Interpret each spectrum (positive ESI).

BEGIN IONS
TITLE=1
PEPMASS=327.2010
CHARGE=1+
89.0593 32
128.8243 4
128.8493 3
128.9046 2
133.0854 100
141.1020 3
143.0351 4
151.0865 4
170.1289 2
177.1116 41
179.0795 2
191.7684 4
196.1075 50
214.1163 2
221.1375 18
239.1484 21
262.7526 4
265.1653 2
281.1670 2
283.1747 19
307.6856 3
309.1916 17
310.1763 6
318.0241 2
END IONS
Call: [M+H]+ of C14H30O8, probably heptaethylene glycol, OCCOCCOCCOCCOCCOCCOCCO. Likely class: Organooxygen compounds. Confidence 0.90. Eluted at 4.7 min.
Possible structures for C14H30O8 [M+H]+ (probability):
- 90% heptaethylene glycol, OCCOCCOCCOCCOCCOCCOCCO
- 10% other
Peak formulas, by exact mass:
- m/z 89.0593 C4H9O2+ (piece *CCOCCO)
- m/z 133.0854 C6H13O3+ (piece *CCOCCOCCO)
- m/z 177.1116 C8H17O4+ (piece *CCOCCOCCOCCO)
- m/z 221.1375 C10H21O5+ (piece *CCOCCOCCOCCOCCO)
- m/z 239.1484 C10H23O6+ (piece *OCCOCCOCCOCCOCCO)
- m/z 283.1747 C12H27O7+ (loss of C2H4O)

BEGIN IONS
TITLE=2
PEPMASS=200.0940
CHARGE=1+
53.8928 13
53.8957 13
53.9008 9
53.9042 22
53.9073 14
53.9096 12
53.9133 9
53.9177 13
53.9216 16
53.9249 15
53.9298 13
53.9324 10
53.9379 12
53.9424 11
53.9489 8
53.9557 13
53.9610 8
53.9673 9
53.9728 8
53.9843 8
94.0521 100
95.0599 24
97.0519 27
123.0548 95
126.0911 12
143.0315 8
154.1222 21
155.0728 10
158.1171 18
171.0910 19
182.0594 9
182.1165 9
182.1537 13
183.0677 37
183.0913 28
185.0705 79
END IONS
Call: Neutral losses: NH3 to 183.0677. No confident formula. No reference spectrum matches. Eluted at 6.9 min.

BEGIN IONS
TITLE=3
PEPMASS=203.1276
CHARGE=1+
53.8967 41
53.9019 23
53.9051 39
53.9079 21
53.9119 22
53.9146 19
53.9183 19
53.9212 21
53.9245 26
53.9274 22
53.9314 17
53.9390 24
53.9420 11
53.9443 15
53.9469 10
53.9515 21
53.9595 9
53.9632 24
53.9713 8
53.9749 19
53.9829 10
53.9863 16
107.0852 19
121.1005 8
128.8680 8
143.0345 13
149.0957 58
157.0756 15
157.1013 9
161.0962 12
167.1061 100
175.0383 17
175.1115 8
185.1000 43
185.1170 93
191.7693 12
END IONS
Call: The ion is C10H19O4+. Some main peaks are unassigned, so the spectrum may be mixed. Eluted at 5.1 min.

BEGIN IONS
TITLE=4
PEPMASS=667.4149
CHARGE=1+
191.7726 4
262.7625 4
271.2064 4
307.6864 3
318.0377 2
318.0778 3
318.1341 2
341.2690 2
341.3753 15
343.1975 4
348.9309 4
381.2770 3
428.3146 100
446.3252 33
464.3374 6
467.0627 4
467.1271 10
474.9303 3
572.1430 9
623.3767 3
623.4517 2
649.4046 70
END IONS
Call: Neutral losses: H2O to 649.4046. No confident formula. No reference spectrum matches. Eluted at 5.2 min.

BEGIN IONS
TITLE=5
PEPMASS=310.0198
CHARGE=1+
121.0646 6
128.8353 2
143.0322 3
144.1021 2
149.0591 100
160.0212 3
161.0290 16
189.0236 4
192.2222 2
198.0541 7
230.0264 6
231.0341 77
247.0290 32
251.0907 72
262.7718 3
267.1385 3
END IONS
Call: Likely formula C13H11NO4S2 ([M+H]+, ion C13H12NO4S2+). Confidence 0.80. Eluted at 4.7 min.
Peak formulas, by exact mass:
- m/z 121.0646 C8H9O+
- m/z 149.0591 C9H9O2+
- m/z 161.0290 C9H7NS+•
- m/z 198.0541 C12H8NO2+
- m/z 230.0264 C12H8NO2S+ (loss of CH4O2S)
- m/z 231.0341 C12H9NO2S+•
- m/z 247.0290 C12H9NO3S+•

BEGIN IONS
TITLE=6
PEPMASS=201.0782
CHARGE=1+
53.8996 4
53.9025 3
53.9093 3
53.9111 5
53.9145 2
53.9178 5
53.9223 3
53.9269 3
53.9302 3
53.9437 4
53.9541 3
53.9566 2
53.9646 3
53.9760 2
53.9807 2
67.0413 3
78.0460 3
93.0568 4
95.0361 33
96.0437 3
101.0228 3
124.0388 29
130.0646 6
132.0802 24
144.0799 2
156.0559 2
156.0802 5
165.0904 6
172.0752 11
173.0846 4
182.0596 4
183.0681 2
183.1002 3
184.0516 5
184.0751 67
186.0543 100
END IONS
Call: Ranked ion formulas (unconfirmed): C9H14ClN2O+, score 0.09. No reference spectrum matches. Eluted at 5.9 min.

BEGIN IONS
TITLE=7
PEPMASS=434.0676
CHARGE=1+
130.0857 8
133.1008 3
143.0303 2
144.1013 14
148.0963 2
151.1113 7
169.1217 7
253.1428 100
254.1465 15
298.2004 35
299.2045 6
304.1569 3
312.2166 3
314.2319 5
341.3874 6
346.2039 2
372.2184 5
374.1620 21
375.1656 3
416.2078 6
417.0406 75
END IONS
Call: Neutral losses: NH3 to 417.0406. No confident formula. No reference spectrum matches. Eluted at 5.7 min.

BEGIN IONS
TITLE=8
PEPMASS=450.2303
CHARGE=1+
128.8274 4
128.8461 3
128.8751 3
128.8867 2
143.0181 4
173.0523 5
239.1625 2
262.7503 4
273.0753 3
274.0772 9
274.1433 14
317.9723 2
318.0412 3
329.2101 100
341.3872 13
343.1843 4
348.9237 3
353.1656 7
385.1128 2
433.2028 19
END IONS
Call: Ion formula probably C24H36NO5S+. Confidence 0.84. Eluted at 6.5 min.
Peak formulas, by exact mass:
- m/z 274.1433 C16H20NO3+
- m/z 329.2101 C21H29O3+
- m/z 433.2028 C24H33O5S+ (loss of NH3)

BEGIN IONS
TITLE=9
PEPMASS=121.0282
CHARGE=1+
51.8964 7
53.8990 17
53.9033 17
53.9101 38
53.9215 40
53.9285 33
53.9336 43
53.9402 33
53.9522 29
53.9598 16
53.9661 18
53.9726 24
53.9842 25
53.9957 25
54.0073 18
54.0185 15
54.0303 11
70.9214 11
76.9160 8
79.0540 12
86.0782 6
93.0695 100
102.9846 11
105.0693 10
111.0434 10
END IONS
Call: Ion formula probably C7H5O2+. This ion alone may not settle the call. Some main peaks are unassigned, so the spectrum may be mixed. Eluted at 4.4 min.

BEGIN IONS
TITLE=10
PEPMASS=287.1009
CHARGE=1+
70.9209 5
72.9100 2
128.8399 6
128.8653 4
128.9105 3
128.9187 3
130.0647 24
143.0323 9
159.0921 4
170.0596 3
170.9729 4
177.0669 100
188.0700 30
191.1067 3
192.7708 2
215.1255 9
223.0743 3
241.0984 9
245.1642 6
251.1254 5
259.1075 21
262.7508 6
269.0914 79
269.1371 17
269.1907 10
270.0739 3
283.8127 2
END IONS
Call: No confident formula. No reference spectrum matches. Eluted at 6.1 min.

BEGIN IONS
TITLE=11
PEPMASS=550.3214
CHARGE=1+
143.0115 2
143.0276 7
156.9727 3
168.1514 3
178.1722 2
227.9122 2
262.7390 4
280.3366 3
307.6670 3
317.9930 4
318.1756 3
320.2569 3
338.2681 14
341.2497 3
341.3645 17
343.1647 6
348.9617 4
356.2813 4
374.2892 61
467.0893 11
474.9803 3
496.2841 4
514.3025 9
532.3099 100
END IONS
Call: Ion formula probably C26H48NO11+. Confidence 0.81. Eluted at 6.6 min.
Peak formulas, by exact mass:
- m/z 338.2681 C20H36NO3+
- m/z 374.2892 C20H40NO5+
- m/z 532.3099 C26H46NO10+ (loss of H2O)

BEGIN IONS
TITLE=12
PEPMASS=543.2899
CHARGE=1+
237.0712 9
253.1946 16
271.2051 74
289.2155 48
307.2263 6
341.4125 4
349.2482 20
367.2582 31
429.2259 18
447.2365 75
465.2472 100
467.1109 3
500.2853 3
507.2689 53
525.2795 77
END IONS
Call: Neutral losses: H2O to 525.2795, 2 H2O to 507.2689, C6H8O6 to 367.2582. Ranked ion formulas (unconfirmed): C26H43N2O10+, score 0.83. If C26H43N2O10+: main product ions: 525.2795 C26H41N2O9+, 507.2689 C26H39N2O8+, 465.2472 C25H37O8+, 447.2365 C25H35O7+, 429.2259 C25H33O6+, 367.2582 C20H35N2O4+, 349.2482 C20H33N2O3+, 307.2263 C19H31O3+, 289.2155 C19H29O2+, 271.2051 C19H27O+, 253.1946 C19H25+, 237.0712 C7H13N2O7+. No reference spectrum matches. Eluted at 7.4 min.

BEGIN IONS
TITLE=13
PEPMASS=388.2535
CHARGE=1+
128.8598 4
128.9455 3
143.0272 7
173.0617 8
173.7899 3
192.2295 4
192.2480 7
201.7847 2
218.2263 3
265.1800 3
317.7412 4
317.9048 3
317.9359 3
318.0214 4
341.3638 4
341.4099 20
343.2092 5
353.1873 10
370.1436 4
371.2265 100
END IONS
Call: [M+NH4]+ of C16H34O9, probably Octaethylene glycol, OCCOCCOCCOCCOCCOCCOCCOCCO. Confidence 0.81. Eluted at 5.0 min.
Possible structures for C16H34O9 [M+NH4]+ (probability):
- 81% Octaethylene glycol, OCCOCCOCCOCCOCCOCCOCCOCCO
- 19% other
Peak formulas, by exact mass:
- m/z 371.2265 C16H35O9+ (loss of NH3)

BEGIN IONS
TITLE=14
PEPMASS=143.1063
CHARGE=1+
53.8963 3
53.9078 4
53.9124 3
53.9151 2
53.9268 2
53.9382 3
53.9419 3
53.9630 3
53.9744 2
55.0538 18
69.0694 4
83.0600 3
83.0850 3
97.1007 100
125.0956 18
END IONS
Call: Likely formula C8H14O2 ([M+H]+, ion C8H15O2+). Confidence 0.89. Eluted at 5.7 min.
Possible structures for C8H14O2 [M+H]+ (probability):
- 10% CCCC1CCCC(=O)O1
- 6% 3,4,6-trimethyloxan-2-one, CC1CC(C)C(C)C(=O)O1
- 4% 6-ethyl-6-methyloxan-2-one, CCC1(C)CCCC(=O)O1
- 80% other
Peak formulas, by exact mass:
- m/z 55.0538 C4H7+ (loss of C4H8O2)
- m/z 69.0694 C5H9+ (loss of C3H6O2)
- m/z 97.1007 C7H13+ (loss of CH2O2)
- m/z 125.0956 C8H13O+ (loss of H2O)

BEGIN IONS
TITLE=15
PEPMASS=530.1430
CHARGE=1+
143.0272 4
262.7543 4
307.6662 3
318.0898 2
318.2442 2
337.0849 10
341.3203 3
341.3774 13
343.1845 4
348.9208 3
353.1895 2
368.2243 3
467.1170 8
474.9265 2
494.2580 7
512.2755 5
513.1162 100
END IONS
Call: Neutral losses: NH3 to 513.1162. Ranked ion formulas (unconfirmed): C21H28N3O11S+, score 0.79. If C21H28N3O11S+: main product ions: 513.1162 C21H25N2O11S+, 337.0849 C15H17N2O5S+. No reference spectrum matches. Eluted at 5.3 min.

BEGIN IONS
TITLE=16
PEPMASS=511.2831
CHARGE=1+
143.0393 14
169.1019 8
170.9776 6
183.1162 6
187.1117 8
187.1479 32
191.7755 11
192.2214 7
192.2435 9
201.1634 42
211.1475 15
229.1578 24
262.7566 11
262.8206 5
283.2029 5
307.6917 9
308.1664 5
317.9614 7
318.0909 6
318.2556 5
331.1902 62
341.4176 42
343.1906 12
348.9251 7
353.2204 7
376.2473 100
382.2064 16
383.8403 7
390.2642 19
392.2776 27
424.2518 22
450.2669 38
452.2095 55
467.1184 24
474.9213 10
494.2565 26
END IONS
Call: Neutral losses: NH3 to 494.2565, C3H9N to 452.2095. Ranked ion formulas (unconfirmed): C26H43N2O6S+, score 0.87. If right, neutral C26H39NO6S, [M+NH4]+. If C26H43N2O6S+: peaks explained: 494.2565 C26H40NO6S+, 452.2095 C23H34NO6S+, 450.2669 C25H40NO4S+, 424.2518 C23H38NO4S+, 392.2776 C23H38NO4+, 390.2642 C23H36NO4+, 376.2473 C22H34NO4+, 343.1906 C21H27O4+, 331.1902 C20H27O4+, 308.1664 C17H26NO2S+, 229.1578 C16H21O+, 211.1475 C16H19+, 201.1634 C15H21+, 187.1479 C14H19+, 187.1117 C13H15O+, 183.1162 C14H15+. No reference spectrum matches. Eluted at 7.5 min.

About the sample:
Species: Homo sapiens
Mass spectrometer: LTQ Orbitrap
Treatment: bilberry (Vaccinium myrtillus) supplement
Material: urine
Time: 0 min
Method: positive ionization, DDA, LTQ Orbitrap
Study: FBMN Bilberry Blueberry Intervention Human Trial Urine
